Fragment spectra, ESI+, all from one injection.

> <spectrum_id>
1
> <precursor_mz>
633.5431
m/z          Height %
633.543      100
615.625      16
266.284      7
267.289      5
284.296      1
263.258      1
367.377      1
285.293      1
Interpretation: Ion formula C38H74NaO5+; adduct and structure open. Another ion of the same compound would help confirm this. Eluted at 516 s.

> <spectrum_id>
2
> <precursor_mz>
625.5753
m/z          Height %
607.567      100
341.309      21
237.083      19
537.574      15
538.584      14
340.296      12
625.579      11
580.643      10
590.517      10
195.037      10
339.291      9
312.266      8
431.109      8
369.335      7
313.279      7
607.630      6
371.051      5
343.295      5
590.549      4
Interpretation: Tentative composition C39H77O5+. Eluted at 535 s.
Peaks: 339.291 C21H39O3+ | 369.335 C23H45O3+ | 607.567 C39H75O4+ (H2O lost) | 625.579 C39H77O5+ (precursor)

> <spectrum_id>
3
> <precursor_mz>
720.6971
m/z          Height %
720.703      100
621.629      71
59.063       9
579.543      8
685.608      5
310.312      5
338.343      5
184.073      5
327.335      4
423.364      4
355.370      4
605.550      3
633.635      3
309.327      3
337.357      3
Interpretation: Formula candidates: C45H90N3O3+ (56% of fragment height). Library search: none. Eluted at 522 s.

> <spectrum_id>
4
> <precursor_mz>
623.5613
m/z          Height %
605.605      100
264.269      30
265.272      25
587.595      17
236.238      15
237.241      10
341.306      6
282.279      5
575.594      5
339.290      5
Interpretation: Ion formula C39H75O5+; adduct and structure open. Much of the strong signal is not assigned to this ion. Eluted at 511 s.

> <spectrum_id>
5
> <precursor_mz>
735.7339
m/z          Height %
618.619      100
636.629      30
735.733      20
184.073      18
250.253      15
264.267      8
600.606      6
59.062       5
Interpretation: Formula candidates: C47H95N2O3+ (48% of fragment height). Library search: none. Eluted at 528 s.

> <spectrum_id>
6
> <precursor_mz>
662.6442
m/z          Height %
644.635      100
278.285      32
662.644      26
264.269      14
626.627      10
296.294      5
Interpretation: A weak lead: Cer 43:2;O2, C43H83NO3, [M+H]+. Eluted at 522 s.
Peaks: 264.269 C18H34N+ | 278.285 C19H36N+ | 296.294 C19H38NO+ | 626.627 C43H80NO+ (2 H2O lost) | 644.635 C43H82NO2+ (H2O lost) | 662.644 C43H84NO3+ (precursor)

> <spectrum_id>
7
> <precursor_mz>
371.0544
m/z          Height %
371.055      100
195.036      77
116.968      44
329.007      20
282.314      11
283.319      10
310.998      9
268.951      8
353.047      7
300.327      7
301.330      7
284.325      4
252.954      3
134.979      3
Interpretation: Reads as metal adduct ion. Eluted at 506 s.

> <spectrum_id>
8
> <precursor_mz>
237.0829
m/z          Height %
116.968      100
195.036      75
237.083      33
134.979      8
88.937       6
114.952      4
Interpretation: Reads as calcium adduct ion (CaC8H21O3S+). Eluted at 529 s.

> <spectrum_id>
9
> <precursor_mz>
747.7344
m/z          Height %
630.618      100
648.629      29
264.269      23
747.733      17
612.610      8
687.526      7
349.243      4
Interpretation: A weak lead: Cer 48:3;O2, C48H91NO3, [M+NH4]+. Eluted at 513 s.
Peaks: 264.269 C18H34N+ | 630.618 C42H80NO2+ | 648.629 C42H82NO3+ (C6H13N lost) | 747.733 C48H95N2O3+ (precursor)

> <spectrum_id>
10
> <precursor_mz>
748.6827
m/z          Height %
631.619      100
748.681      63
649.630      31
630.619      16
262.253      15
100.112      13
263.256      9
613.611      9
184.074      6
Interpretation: Tentative composition C47H90NO5+. Eluted at 518 s.
Peaks: 100.112 C6H14N+ | 262.253 C18H32N+ | 613.611 C39H81O4+ | 630.619 C42H80NO2+ | 631.619 C46H79+ | 649.630 C46H81O+ (CH9NO4 lost) | 748.681 C47H90NO5+ (precursor)

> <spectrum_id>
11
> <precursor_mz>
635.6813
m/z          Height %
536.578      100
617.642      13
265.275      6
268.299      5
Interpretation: Formula candidates: C42H87N2O+ (62% of fragment height). Top candidate: [M+H]+ of C42H86N2O. If C42H87N2O+: main product ions: 536.578 C36H74NO+, 268.299 C18H38N+. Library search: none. Eluted at 535 s.

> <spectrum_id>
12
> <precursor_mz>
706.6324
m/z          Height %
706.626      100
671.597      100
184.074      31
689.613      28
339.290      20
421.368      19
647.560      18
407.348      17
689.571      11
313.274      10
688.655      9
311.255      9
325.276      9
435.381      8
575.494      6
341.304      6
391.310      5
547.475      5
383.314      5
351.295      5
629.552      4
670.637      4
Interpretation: Mass differences fit H2O + NH3 to 671.597, C3H9N to 647.560. Formula: undetermined. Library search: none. Eluted at 533 s.

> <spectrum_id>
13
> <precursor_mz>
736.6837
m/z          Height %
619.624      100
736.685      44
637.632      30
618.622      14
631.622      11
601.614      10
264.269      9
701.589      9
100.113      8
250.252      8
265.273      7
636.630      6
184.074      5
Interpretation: Formula candidates: C46H90NO5+ (61% of fragment height). If C46H90NO5+: peaks explained: 637.632 C45H81O+, 636.630 C41H82NO3+, 618.622 C41H80NO2+, 264.269 C18H34N+, 250.252 C17H32N+. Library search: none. Eluted at 523 s.

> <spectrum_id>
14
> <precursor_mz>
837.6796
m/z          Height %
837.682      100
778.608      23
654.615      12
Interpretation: Likely the lipid SM 42:1;O2 (C47H95N2O6P, [M+Na]+). Eluted at 510 s.
Peaks: 778.608 C44H86NNaO6P+ (C3H9N lost) | 837.682 C47H95N2NaO6P+ (precursor)

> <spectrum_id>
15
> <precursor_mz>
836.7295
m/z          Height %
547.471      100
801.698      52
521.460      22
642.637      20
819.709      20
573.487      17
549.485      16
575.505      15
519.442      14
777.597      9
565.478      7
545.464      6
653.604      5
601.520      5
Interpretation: Tentative composition C51H98NO7+. Eluted at 525 s.
Peaks: 519.442 C33H59O4+ | 521.460 C33H61O4+ | 547.471 C35H63O4+ | 549.485 C35H65O4+ | 575.505 C37H67O4+ | 642.637 C40H84NO4+ | 801.698 C51H93O6+ (H2O + NH3 lost) | 819.709 C51H95O7+ (NH3 lost)

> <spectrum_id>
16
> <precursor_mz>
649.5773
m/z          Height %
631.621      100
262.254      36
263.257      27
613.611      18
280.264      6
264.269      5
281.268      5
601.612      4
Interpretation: Tentative composition C41H77O5+. Another ion of the same compound would help confirm this. Much of the strong signal is not assigned to this ion. Eluted at 517 s.

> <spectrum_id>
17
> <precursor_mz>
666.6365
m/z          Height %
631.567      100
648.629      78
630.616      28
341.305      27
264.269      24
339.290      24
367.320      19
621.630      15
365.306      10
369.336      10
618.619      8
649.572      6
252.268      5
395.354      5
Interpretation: Tentative composition C42H84NO4+. Eluted at 524 s.
Peaks: 252.268 C17H34N+ | 264.269 C18H34N+ | 339.290 C21H39O3+ | 341.305 C21H41O3+ | 365.306 C23H41O3+ | 367.320 C23H43O3+ | 369.336 C23H45O3+ | 395.354 C25H47O3+ | 618.619 C41H80NO2+ (CH4O2 lost) | 630.616 C42H80NO2+ (2 H2O lost) | 648.629 C42H82NO3+ (H2O lost)

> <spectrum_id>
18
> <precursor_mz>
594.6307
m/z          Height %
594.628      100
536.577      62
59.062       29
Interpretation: Reads as inorganic or metal-containing ion. Eluted at 532 s.

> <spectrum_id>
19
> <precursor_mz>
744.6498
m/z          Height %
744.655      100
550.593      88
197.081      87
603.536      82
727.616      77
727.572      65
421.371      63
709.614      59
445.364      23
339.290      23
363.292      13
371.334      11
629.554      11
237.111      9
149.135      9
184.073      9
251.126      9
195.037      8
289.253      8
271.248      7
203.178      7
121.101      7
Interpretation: Ion formula C47H86NO5+; adduct and structure open. This scan alone may not settle the call. Eluted at 536 s.
Peaks: 121.101 C9H13+ | 184.073 C9H12O4+• | 197.081 C10H13O4+ | 289.253 C20H33O+ | 339.290 C21H39O3+ | 363.292 C23H39O3+ | 421.371 C27H49O3+ | 550.593 C37H76NO+ | 603.536 C39H71O4+ | 629.554 C41H73O4+ | 709.614 C47H81O4+ (H2O + NH3 lost) | 744.655 C47H86NO5+ (precursor)

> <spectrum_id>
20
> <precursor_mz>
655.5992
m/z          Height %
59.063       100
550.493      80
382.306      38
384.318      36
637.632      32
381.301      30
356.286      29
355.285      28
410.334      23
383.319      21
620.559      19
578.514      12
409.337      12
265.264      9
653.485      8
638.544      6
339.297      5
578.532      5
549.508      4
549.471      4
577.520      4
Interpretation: Tentative composition C39H79N2O5+. This scan alone may not settle the call. Eluted at 507 s.

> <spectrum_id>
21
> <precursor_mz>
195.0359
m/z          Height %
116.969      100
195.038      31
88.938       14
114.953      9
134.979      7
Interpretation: Reads as inorganic or metal-containing ion. Eluted at 529 s.

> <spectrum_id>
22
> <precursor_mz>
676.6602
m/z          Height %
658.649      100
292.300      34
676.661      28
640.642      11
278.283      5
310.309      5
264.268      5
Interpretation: A weak lead: Cer 44:2;O2, C44H85NO3, [M+H]+. Eluted at 532 s.
Peaks: 264.268 C18H34N+ | 292.300 C20H38N+ | 310.309 C20H40NO+ | 640.642 C44H82NO+ (2 H2O lost) | 658.649 C44H84NO2+ (H2O lost) | 676.661 C44H86NO3+ (precursor)

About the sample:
Sample origin: Homo sapiens
Strain: Huh-7
Material: cultured liver cells
Method: positive mode QTOF
Title: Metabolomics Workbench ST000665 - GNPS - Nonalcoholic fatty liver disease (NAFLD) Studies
